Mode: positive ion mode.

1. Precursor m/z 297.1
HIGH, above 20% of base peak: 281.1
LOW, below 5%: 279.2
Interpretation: Reads as siloxane background ion. This scan alone may not settle the call. Confidence 0.93. It comes off at 1813 s. CE 35.

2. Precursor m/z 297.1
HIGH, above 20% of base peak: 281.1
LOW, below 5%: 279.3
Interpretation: Reads as siloxane background ion. This scan alone may not settle the call. Confidence 0.93. It comes off at 1816 s. CE 35.

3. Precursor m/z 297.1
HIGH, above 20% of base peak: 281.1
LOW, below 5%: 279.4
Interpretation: Reads as siloxane background ion. This scan alone may not settle the call. Confidence 0.93. It comes off at 1823 s. CE 35.

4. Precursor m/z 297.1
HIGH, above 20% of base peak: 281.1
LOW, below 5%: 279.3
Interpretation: Reads as siloxane background ion. This scan alone may not settle the call. Confidence 0.93. It comes off at 1824 s. CE 35.

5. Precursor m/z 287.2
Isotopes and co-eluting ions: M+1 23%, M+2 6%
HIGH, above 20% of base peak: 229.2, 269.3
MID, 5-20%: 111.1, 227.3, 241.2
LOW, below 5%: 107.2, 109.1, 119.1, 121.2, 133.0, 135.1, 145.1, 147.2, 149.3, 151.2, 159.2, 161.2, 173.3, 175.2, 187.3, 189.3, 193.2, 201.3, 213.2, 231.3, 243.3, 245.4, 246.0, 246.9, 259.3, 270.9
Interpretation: Ion formula probably C20H31O+. This spectrum alone may not be enough to confirm it. It comes off at 1909 s. CE 35.

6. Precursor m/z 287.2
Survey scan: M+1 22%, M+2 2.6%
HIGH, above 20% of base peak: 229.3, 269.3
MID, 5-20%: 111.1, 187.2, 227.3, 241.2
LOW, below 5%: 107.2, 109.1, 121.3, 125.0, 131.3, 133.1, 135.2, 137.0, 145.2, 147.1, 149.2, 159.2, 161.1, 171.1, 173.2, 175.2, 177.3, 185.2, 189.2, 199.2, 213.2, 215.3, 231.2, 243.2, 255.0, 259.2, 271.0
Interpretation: Ion formula probably C20H31O+. This spectrum alone may not be enough to confirm it. It comes off at 1914 s. CE 35.

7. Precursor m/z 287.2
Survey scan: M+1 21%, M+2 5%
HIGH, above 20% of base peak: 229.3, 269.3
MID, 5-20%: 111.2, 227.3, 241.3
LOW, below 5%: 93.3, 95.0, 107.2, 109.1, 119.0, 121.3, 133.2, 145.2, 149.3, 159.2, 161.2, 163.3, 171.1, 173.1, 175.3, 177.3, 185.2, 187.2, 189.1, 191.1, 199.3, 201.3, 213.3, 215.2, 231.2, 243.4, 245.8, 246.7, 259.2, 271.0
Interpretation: Ion formula probably C20H31O+. This spectrum alone may not be enough to confirm it. It comes off at 1916 s. CE 35.

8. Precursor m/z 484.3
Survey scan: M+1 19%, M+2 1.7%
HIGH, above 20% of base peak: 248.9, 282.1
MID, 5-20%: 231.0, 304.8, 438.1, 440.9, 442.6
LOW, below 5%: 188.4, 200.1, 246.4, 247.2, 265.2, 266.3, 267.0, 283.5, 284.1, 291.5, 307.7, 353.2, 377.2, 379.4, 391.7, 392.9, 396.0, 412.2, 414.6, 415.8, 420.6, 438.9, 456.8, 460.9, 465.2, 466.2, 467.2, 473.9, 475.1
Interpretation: Ion formula probably C22H38N5O7+. This spectrum alone may not be enough to confirm it. It comes off at 1939 s. CE 35.

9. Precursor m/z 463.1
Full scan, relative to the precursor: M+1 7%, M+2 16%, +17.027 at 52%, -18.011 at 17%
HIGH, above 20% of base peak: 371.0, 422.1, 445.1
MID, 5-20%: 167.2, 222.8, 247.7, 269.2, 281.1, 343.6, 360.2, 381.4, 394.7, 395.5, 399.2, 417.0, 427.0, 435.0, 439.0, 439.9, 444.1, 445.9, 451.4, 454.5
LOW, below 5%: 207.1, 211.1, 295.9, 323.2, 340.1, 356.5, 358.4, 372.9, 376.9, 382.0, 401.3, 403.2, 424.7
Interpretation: Ion formula probably C23H22F3N2O3S+. This spectrum alone may not be enough to confirm it. It comes off at 1989 s. CE 35.

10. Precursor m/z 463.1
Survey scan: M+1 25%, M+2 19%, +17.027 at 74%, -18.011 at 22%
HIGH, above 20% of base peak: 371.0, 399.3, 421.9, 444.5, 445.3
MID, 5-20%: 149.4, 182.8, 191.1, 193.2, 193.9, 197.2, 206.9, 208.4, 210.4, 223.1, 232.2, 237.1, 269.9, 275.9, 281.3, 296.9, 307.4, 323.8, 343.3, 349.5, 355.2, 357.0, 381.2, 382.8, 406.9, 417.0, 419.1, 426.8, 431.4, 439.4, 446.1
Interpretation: Ion formula probably C23H22F3N2O3S+. This spectrum alone may not be enough to confirm it. It comes off at 2018 s. CE 35.

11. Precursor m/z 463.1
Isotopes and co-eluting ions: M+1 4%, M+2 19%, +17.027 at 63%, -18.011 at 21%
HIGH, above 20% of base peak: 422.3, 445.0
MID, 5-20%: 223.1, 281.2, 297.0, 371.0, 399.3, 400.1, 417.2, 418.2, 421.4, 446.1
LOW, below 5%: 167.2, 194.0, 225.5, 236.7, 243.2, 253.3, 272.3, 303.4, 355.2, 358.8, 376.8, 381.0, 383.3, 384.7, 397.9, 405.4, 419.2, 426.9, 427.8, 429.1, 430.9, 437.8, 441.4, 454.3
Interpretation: Ion formula probably C23H22F3N2O3S+. This spectrum alone may not be enough to confirm it. It comes off at 2028 s. CE 35.

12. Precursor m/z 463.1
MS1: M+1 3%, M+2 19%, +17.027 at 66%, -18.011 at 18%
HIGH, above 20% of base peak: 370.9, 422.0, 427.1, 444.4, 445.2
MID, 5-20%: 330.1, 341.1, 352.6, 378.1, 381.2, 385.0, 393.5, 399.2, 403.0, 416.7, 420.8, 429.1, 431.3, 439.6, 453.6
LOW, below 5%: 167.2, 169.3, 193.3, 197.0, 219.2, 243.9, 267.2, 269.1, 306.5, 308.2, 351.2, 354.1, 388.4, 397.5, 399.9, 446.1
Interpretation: Ion formula probably C23H22F3N2O3S+. This spectrum alone may not be enough to confirm it. It comes off at 2040 s. CE 35.

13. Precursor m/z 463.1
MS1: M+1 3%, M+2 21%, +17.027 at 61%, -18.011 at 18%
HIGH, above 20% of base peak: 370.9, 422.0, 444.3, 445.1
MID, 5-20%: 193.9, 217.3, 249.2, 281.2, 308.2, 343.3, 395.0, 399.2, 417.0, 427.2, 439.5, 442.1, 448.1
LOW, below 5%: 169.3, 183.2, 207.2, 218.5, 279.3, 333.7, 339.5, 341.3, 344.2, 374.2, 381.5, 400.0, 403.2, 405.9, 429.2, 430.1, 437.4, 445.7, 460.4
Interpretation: Ion formula probably C23H22F3N2O3S+. This spectrum alone may not be enough to confirm it. It comes off at 2073 s. CE 35.

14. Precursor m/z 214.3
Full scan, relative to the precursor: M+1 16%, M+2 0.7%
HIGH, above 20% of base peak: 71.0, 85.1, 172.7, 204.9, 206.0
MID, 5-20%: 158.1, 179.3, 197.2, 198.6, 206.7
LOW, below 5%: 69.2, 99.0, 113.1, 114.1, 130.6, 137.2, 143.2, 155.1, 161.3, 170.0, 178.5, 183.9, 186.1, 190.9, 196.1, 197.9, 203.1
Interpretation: Ion formula probably C14H32N+. This scan alone may not settle the call. It comes off at 2082 s. CE 35.

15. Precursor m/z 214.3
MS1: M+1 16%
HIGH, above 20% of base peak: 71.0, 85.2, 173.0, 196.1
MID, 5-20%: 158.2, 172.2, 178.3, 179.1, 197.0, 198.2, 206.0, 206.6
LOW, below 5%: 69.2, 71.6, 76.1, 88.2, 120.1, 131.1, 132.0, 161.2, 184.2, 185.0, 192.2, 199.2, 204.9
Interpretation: Ion formula probably C14H32N+. This scan alone may not settle the call. It comes off at 2087 s. CE 35.

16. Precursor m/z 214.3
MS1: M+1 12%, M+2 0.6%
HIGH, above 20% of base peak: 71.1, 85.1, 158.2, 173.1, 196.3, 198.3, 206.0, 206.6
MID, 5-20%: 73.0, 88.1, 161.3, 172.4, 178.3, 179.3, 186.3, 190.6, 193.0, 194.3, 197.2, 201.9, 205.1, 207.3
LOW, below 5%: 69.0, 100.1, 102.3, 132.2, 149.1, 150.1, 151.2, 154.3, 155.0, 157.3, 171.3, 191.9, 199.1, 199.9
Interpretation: Ion formula probably C14H32N+. This scan alone may not settle the call. It comes off at 2090 s. CE 35.

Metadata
Listed for the study as a whole: Physcomitrium patens, blank sample
MS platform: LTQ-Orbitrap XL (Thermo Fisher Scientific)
Sample: treatment: 15N treatment; tissue: gametophore; strain: Gransden; organism: Physcomitrium patens
Dataset: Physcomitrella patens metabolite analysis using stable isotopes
